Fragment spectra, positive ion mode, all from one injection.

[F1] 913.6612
High, over 50%: 601.518 [C39H69O4+] / 602.521 [C41H71K+•]
Mid, 10 to 50%: 896.740
Low, up to 10%: 88.113 / 600.505 / 604.538 / 614.484 / 616.502
Interpretation: Tentative composition C57H94KO6+. RT = 584 s

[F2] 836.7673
High, over 50%: 88.114 / 577.518 [C37H69O4+]
Mid, 10 to 50%: 88.077 / 549.487 [C35H65O4+]
Low, up to 10%: 521.455 / 523.470 / 532.736 / 563.465 / 575.497 / 605.548 [C39H73O4+] / 819.709 / 834.071
Interpretation: Ion formula C52H102NO6+; adduct and structure open. Confidence 0.99. RT = 585 s

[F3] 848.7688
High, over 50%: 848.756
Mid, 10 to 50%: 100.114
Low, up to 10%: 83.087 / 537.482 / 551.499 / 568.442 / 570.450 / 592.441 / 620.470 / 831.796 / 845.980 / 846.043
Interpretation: Ion formula C53H102NO6+; adduct and structure open. RT = 586 s

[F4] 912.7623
High, over 50%: 912.770 [precursor]
Mid, 10 to 50%: 601.518 [C39H69O4+] / 603.532 [C39H71O4+] / 895.732
Low, up to 10%: 88.077 / 88.113 / 100.114 / 339.288 [C21H39O3+] / 575.505 [C37H67O4+] / 577.513 / 591.492 / 597.482 / 599.500 / 613.481 [C39H65O5+] / 615.497 [C39H67O5+] / 625.516 [C41H69O4+] / 877.720
Interpretation: Tentative composition C57H102NO7+. RT = 588 s

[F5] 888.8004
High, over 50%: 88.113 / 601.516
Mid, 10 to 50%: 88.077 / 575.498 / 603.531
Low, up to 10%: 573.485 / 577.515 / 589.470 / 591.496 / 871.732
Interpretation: Tentative composition C56H106NO6+. This scan alone may not settle the call. RT = 591 s

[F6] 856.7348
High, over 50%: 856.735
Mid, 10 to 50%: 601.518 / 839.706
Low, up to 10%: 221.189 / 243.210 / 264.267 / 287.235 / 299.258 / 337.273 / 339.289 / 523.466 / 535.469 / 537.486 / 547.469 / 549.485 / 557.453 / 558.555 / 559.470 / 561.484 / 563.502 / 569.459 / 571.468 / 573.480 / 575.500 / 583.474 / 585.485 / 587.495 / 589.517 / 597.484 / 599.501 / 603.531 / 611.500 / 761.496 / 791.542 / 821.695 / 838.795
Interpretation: Ion formula C54H98NO6+; adduct and structure open. RT = 596 s

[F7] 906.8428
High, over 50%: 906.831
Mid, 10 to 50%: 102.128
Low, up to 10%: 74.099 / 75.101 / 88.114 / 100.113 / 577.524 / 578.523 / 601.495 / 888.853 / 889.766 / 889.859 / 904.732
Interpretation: Tentative composition C57H112NO6+. This scan alone may not settle the call. Confidence 0.71. RT = 619 s

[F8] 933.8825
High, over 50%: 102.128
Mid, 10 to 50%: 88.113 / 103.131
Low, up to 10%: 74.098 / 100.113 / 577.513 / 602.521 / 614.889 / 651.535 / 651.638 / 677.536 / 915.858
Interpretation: Low-mass fragments fit 102.128 C6H16N+, 100.113 C6H14N+, 88.113 C5H14N+. RT = 622 s

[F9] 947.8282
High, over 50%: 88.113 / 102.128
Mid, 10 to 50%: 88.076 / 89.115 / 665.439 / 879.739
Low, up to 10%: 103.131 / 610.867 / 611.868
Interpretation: Low-mass fragments fit 102.128 C6H16N+, 88.113 C5H14N+, 88.076 C4H10NO+. RT = 624 s

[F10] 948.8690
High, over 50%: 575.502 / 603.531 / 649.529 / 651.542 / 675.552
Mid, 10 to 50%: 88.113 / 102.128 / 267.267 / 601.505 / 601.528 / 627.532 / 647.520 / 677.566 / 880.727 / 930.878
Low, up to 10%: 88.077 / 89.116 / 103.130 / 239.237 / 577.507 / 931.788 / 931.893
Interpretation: Low-mass fragments fit 102.128 C6H16N+, 88.113 C5H14N+. RT = 624 s

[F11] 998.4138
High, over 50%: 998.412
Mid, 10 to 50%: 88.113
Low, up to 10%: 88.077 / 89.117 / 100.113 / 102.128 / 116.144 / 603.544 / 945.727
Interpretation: Low-mass fragments fit 116.144 C7H18N+, 102.128 C6H16N+, 100.113 C6H14N+, 88.113 C5H14N+, 88.077 C4H10NO+. RT = 628 s

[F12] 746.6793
High, over 50%: 746.677 [precursor]
Mid, 10 to 50%: 100.112
Low, up to 10%: 83.087 / 102.130 / 184.071 / 317.177 / 318.178 / 369.350 [C27H45+] / 370.347 [C26H44N+] / 605.549 / 744.278
Interpretation: Tentative composition C51H88NO2+. This scan alone may not settle the call. Confidence 0.77. RT = 629 s

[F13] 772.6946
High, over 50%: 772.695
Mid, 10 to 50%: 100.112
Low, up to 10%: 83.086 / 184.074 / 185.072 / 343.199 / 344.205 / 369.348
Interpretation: Low-mass fragments fit 100.112 C6H14N+, 83.086 C6H11+. RT = 634 s

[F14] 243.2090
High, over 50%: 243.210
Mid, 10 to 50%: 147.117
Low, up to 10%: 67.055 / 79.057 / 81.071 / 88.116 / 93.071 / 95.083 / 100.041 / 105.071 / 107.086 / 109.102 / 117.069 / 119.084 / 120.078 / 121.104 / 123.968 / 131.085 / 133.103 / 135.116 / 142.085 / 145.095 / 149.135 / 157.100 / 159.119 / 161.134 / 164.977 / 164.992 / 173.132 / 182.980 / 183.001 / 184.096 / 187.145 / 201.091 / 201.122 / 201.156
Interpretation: Tentative composition C18H27+. This scan alone may not settle the call. RT = 641 s

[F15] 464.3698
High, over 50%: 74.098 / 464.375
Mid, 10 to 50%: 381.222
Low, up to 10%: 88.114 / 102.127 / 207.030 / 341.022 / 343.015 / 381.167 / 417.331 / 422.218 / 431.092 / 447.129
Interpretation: Tentative composition C28H50NO4+. This scan alone may not settle the call. RT = 646 s

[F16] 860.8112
High, over 50%: 563.541 / 587.538
Mid, 10 to 50%: 537.517 / 561.523 / 565.553 / 575.509 / 601.529 / 843.791
Low, up to 10%: 559.497 / 563.488 / 573.484 / 577.516 / 578.516 / 589.551 / 589.570 / 601.504 / 603.544 / 615.562 / 617.569 / 759.546 / 759.567 / 759.591 / 825.602 / 843.766 / 843.822 / 843.887 / 857.771
Interpretation: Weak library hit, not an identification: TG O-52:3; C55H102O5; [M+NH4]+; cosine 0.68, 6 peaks. RT = 647 s

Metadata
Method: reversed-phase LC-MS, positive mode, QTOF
Run type: pooled QC
Project: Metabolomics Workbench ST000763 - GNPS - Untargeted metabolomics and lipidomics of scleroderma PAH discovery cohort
